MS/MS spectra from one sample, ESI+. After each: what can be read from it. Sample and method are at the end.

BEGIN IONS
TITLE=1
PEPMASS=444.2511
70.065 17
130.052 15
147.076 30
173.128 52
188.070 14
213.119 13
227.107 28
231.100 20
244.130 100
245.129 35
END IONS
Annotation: Likely formula C19H33N5O7 ([M+H]+, ion C19H34N5O7+). This scan alone may not settle the call. (p = 0.82). tR 0.7 min.
Structure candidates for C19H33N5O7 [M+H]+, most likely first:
- CC(C)C(NC(=O)C1CCCN1C(=O)C(NC(=O)C(N)CCC(N)=O)C(C)O)C(=O)O (in silico) (11%)
- none of these (89%)
Assigned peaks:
- 70.065 C4H8N+
- 147.076 C5H11N2O3+
- 173.128 C8H17N2O2+
- 188.070 C11H10NO2+
- 213.119 C5H17N4O5+
- 227.107 C15H15O2+

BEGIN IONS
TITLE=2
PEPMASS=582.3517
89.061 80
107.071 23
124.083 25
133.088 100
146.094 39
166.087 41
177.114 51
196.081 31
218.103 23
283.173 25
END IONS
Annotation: Ion formula probably C24H54NO14+. The selected precursor is its M+2 isotope peak. (p = 0.64). tR 3.0 min.

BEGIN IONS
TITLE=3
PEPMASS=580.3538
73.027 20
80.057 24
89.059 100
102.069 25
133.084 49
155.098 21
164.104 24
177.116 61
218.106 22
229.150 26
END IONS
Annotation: The ion is C24H54NO14+. Likely class: Organooxygen compounds. This scan alone may not settle the call. (p = 0.91). tR 3.0 min.
Assigned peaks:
- 73.027 C3H5O2+
- 89.059 C4H9O2+
- 133.084 C6H13O3+

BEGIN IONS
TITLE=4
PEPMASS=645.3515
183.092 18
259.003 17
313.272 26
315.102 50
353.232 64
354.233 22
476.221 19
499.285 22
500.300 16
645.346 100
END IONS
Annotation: Likely formula C30H54O13 ([M+Na]+, ion C30H54NaO13+). This scan alone may not settle the call. (p = 0.74). tR 4.5 min.
Structure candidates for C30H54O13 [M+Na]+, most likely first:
- CCCCCCCC(CC(=O)O)OC(=O)CC(CCCCC)OC1OC(C)C(O)C(O)C1OC1OC(C)C(O)C(O)C1O (28%)
- CCCCCCCC(CC(=O)OC(CCCCC)CC(=O)O)OC1OC(C)C(O)C(O)C1OC1OC(C)C(O)C(O)C1O (3%)
- none of these (69%)
Assigned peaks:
- 313.272 C19H37O3+
- 499.285 C24H44NaO9+
- 645.346 C30H54NaO13+ precursor

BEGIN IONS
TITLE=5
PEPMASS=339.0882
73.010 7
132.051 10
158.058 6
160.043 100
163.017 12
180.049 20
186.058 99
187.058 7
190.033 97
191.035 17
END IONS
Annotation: Tentatively Pyochelin Methyl Ester, COC(=O)C1CSC(C2CSC(c3ccccc3O)=N2)N1C (C15H18N2O3S2, [M+H]+). Likely class: Carboxylic acids and derivatives. (p = 0.51). tR 4.7 min.
Structure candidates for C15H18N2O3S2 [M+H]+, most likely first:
- Pyochelin Methyl Ester, COC(=O)C1CSC(C2CSC(c3ccccc3O)=N2)N1C (51%)
- Thiazostatin B, CN1C(C2CSC(c3ccccc3O)=N2)SCC1(C)C(=O)O (22%)
- none of these (27%)
Assigned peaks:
- 73.010 C3H5S+
- 160.043 C6H10NO2S+
- 180.049 C9H10NOS+
- 186.058 C8H12NO2S+
- 187.058 C12H11S+

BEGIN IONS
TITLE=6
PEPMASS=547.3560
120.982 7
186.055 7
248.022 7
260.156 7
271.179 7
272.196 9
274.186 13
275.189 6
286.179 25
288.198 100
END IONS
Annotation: Likely formula C17H23NO2 ([2M+H]+, ion C34H47N2O4+). Likely class: Quinolines and derivatives. This ion alone may not settle the call. (p = 0.85). tR 4.7 min.
Assigned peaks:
- 186.055 C11H8NO2+
- 271.179 C17H23N2O+
- 286.179 C18H24NO2+
- 288.198 C18H26NO2+

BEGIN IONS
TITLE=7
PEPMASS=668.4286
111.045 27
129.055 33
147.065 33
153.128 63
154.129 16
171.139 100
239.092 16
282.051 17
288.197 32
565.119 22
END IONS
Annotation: Ion formula probably C32H62NO13+. This ion alone may not settle the call. (p = 0.53). tR 5.0 min.
Assigned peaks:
- 111.045 C6H7O2+
- 129.055 C6H9O3+
- 147.065 C6H11O4+
- 153.128 C10H17O+
- 171.139 C10H19O2+
- 239.092 C12H15O5+
- 288.197 C18H26NO2+

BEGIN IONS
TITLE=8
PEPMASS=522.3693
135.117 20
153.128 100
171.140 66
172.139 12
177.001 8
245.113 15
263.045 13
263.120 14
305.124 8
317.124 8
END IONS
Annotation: Tentatively Rha-C10-C10, CCCCCCCC(CC(=O)O)OC(=O)CC(CCCCCCC)OC1OC(C)C(O)C(O)C1O or a related isomer (C26H48O9, [M+NH4]+). (p = 0.58). tR 5.3 min.
Structure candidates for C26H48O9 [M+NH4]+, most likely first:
- Rha-C10-C10, CCCCCCCC(CC(=O)O)OC(=O)CC(CCCCCCC)OC1OC(C)C(O)C(O)C1O (22%)
- CCCCCCCCCCCC(CC(=O)OC(CCC)CC(=O)O)OC1OC(C)C(O)C(O)C1O (8%)
- CCCCCCCCCCCC(CC(=O)O)OC(=O)CC(CCC)OC1OC(C)C(O)C(O)C1O (4%)
- none of these (66%)
Assigned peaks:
- 135.117 C10H15+
- 153.128 C10H17O+
- 171.140 C10H19O2+
- 177.001 C5H5O7+

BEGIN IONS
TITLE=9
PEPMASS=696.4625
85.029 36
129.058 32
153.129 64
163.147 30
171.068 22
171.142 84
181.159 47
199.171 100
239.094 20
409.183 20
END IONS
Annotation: Ion formula probably C34H66NO13+. This ion alone may not settle the call. (p = 0.68). tR 5.4 min.
Assigned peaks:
- 85.029 C4H5O2+
- 153.129 C10H17O+
- 163.147 C12H19+
- 181.159 C12H21O+
- 199.171 C12H23O2+

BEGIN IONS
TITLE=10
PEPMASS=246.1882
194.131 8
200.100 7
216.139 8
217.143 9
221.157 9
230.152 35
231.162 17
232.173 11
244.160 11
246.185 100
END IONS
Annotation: Ion formula probably C16H24NO+. This scan alone may not settle the call. tR 5.5 min.

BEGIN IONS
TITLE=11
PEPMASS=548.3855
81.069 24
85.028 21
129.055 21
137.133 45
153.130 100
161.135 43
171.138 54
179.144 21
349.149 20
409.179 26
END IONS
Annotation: Ion formula probably C28H54NO9+. This ion alone may not settle the call. Some main peaks are unassigned, so the spectrum may be mixed. tR 5.6 min.

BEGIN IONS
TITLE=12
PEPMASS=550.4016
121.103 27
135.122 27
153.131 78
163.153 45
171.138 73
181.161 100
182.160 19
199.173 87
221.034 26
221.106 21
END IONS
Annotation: Ion formula probably C28H56NO9+. This ion alone may not settle the call. Some main peaks are unassigned, so the spectrum may be mixed. tR 5.8 min.

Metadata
Organism or sample type: Pseudomonas aeruginosa
Instrument: microTOF LC
Sample: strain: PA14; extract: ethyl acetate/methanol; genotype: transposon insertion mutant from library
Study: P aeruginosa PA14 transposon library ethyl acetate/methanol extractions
